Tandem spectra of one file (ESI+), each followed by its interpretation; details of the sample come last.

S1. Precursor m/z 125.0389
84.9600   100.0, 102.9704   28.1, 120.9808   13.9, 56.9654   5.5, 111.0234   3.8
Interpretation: Likely inorganic or metal-containing ion. (p = 0.80). RT 25.6 min.

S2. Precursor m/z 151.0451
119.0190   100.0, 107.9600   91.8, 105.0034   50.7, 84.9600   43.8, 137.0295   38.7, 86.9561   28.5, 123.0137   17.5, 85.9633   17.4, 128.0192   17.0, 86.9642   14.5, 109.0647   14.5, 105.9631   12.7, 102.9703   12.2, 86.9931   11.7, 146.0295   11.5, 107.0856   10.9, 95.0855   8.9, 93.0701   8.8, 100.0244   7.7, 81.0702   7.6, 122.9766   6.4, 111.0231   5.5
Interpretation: Precursor loses C2H4 to 123.0137, CH4O to 119.0190, C2H6O to 105.0034. RT 25.6 min.

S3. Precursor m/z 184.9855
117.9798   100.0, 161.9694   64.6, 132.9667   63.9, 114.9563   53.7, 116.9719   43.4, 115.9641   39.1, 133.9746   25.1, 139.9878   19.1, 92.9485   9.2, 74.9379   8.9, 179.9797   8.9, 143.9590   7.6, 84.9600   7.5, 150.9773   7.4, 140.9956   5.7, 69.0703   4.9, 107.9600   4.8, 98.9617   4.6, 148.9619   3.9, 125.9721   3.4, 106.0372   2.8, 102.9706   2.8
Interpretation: Likely inorganic or metal-containing ion. (p = 0.80). RT 25.6 min.

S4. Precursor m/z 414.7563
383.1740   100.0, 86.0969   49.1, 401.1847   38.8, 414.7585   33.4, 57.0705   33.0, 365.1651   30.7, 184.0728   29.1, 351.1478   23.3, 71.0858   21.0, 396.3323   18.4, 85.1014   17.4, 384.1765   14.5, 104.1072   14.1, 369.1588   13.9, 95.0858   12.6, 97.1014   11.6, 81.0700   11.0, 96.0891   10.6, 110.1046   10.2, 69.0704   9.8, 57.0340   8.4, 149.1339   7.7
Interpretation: By mass alone: 104.1072 C5H14NO+, 97.1014 C7H13+, 95.0858 C7H11+, 86.0969 C5H12N+, 85.1014 C6H13+, 81.0700 C6H9+, 71.0858 C5H11+, 69.0704 C5H9+, 57.0705 C4H9+, 57.0340 C3H5O+. RT 25.6 min.

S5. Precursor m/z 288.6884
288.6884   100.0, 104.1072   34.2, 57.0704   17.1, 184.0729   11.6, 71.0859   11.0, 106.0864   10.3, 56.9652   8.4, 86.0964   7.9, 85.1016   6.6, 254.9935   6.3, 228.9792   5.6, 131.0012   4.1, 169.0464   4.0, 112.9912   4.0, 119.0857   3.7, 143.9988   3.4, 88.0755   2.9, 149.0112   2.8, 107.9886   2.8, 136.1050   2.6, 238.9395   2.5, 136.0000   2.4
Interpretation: By mass alone: 88.0755 C4H10NO+, 86.0964 C5H12N+, 85.1016 C6H13+, 71.0859 C5H11+, 57.0704 C4H9+. RT 25.6 min.

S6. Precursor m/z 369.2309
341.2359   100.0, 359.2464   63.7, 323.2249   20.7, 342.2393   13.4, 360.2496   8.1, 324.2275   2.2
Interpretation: Precursor loses CO to 341.2359, CH2O2 to 323.2249. RT 25.7 min.

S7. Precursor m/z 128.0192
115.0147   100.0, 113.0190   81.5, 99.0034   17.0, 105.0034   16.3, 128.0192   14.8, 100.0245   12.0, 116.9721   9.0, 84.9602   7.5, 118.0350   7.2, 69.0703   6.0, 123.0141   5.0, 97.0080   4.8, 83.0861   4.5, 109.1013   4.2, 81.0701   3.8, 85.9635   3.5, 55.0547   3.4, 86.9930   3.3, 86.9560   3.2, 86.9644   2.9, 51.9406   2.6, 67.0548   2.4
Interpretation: Precursor loses CO to 100.0245. RT 25.9 min.

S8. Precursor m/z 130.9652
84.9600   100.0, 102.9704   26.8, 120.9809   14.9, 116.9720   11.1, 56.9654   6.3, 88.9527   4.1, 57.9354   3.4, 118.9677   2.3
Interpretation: Likely inorganic or metal-containing ion. (p = 0.80). RT 25.9 min.

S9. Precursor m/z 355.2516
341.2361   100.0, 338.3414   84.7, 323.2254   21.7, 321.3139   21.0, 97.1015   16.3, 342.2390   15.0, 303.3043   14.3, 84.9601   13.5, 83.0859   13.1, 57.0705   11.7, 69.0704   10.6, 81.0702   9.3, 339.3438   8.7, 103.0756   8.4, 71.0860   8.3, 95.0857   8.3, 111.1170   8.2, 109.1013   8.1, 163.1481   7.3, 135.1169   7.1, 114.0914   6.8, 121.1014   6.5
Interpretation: Precursor loses CH4O to 323.2254. By mass alone: 163.1481 C12H19+, 135.1169 C10H15+, 121.1014 C9H13+, 114.0914 C6H12NO+, 111.1170 C8H15+, 109.1013 C8H13+, 103.0756 C5H11O2+, 97.1015 C7H13+, 95.0857 C7H11+, 83.0859 C6H11+, 81.0702 C6H9+, 71.0860 C5H11+, 69.0704 C5H9+, 57.0705 C4H9+. RT 25.9 min.

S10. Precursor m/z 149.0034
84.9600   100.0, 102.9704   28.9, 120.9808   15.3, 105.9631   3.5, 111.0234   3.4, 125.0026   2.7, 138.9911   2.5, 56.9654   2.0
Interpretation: Likely inorganic or metal-containing ion. (p = 0.80). RT 25.9 min.

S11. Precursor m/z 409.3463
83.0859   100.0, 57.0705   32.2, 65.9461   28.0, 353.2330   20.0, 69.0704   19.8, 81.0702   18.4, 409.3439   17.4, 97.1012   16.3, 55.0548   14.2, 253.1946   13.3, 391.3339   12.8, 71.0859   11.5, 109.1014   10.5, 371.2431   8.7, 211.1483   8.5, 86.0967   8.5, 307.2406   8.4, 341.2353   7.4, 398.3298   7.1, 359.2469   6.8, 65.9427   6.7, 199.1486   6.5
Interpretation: Ion formula probably C29H45O+. (p = 0.78). RT 25.9 min.
Assigned peaks: 55.0548 = C4H7+; 57.0705 = C4H9+; 69.0704 = C5H9+; 71.0859 = C5H11+; 81.0702 = C6H9+; 83.0859 = C6H11+; 97.1012 = C7H13+; 109.1014 = C8H13+; 199.1486 = C15H19+; 211.1483 = C16H19+; 409.3439 = C29H45O+ (precursor)

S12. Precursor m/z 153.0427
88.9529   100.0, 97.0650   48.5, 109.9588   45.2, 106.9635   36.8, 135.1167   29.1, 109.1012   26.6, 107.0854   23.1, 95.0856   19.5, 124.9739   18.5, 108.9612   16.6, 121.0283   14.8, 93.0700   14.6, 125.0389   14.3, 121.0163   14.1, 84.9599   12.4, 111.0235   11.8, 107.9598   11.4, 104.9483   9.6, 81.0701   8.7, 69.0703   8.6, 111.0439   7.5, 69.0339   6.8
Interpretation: Precursor loses CH4O to 121.0163. By mass alone: 111.0439 C6H7O2+. RT 26.0 min.

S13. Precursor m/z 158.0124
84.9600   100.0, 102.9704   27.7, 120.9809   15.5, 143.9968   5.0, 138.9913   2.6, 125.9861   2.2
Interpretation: Likely calcium adduct ion: CaC4H8NO3+. (p = 0.67). RT 26.0 min.

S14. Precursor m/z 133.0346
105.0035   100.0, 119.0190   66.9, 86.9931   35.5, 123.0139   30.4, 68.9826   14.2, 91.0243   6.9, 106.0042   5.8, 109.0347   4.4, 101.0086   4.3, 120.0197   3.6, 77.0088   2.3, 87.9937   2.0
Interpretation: Likely magnesium adduct ion: MgC3H9O4+. (p = 0.97). RT 26.0 min.

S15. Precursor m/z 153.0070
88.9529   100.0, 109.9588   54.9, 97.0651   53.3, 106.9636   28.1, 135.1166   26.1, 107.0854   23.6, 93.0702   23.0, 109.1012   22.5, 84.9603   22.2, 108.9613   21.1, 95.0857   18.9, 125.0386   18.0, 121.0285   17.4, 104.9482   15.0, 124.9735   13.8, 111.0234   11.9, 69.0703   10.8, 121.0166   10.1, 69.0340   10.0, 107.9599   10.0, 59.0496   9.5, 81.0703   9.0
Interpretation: Unknown. RT 26.1 min.

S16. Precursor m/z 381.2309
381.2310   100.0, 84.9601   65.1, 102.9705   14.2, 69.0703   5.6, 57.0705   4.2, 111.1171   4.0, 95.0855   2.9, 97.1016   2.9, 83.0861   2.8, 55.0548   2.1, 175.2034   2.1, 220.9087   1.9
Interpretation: By mass alone: 111.1171 C8H15+, 69.0703 C5H9+, 57.0705 C4H9+. RT 26.1 min.

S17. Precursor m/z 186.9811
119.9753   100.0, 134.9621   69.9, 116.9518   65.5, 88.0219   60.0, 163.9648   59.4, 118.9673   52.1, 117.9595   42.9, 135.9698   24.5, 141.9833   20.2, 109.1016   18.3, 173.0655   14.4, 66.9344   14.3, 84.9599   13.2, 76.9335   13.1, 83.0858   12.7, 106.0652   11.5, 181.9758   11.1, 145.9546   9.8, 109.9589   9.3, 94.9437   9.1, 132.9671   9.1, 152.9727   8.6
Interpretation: Likely inorganic or metal-containing ion. (p = 0.80). RT 26.1 min.

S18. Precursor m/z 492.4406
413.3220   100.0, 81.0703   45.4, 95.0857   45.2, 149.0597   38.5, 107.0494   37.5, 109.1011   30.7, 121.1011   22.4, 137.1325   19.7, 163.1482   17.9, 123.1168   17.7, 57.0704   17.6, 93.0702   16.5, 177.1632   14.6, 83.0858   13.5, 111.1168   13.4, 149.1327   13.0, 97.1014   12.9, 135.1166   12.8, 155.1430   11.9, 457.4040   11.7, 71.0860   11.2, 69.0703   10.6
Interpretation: Ion formula C31H58NO3+; adduct and structure open. This ion alone may not settle the call. (p = 0.91). RT 26.1 min.
Assigned peaks: 57.0704 = C4H9+; 69.0703 = C5H9+; 71.0860 = C5H11+; 81.0703 = C6H9+; 83.0858 = C6H11+; 93.0702 = C7H9+; 95.0857 = C7H11+; 97.1014 = C7H13+; 107.0494 = C7H7O+; 109.1011 = C8H13+; 111.1168 = C8H15+; 121.1011 = C9H13+; 123.1168 = C9H15+; 135.1166 = C10H15+; 137.1325 = C10H17+; 149.0597 = C9H9O2+; 149.1327 = C11H17+; 155.1430 = C10H19O+; 163.1482 = C12H19+; 177.1632 = C13H21+; 457.4040 = C31H53O2+

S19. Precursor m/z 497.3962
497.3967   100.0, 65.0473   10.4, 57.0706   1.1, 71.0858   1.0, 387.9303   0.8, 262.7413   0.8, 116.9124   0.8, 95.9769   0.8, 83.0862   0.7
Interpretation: Ion formula C31H54NaO3+; adduct and structure open. This ion alone may not settle the call. RT 26.2 min.

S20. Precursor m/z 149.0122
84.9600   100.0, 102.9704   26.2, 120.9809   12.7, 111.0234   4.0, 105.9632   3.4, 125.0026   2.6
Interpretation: Likely calcium adduct ion: CaC3H9O4+. (p = 0.72). RT 26.3 min.

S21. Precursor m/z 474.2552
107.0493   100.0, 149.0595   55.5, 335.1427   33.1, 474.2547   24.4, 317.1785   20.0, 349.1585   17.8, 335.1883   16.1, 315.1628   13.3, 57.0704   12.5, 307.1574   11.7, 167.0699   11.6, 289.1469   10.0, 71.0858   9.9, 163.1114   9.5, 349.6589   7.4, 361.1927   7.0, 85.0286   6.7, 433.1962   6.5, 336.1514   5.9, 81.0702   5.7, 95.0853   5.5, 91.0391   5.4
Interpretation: By mass alone: 107.0493 C7H7O+, 95.0853 C7H11+, 91.0391 C3H7O3+, 85.0286 C4H5O2+, 81.0702 C6H9+, 71.0858 C5H11+, 57.0704 C4H9+. RT 26.4 min.

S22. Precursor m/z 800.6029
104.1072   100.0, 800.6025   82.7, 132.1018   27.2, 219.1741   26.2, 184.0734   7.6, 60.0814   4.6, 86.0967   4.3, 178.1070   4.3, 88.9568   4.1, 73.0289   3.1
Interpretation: Ion formula probably C48H82NO8+. RT 26.5 min.
Assigned peaks: 60.0814 = C3H10N+; 86.0967 = C5H12N+; 104.1072 = C5H14NO+; 132.1018 = C6H14NO2+; 178.1070 = C7H16NO4+; 219.1741 = C15H23O+; 800.6025 = C48H82NO8+ (precursor)

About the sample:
Species: Pavona decussata
Acquired on: ThermoTM Q-ExactiveTM mass spectrometer
Preparation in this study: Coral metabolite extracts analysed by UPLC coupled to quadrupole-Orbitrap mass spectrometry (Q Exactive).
Study design: Thermal stress bleaching of the coral Pavona decussata was modelled by heating aquarium water from 26 C to 35 C. Metabolite extracts were compared between groups by LC-MS.
Sample metadata: material: coral
Title: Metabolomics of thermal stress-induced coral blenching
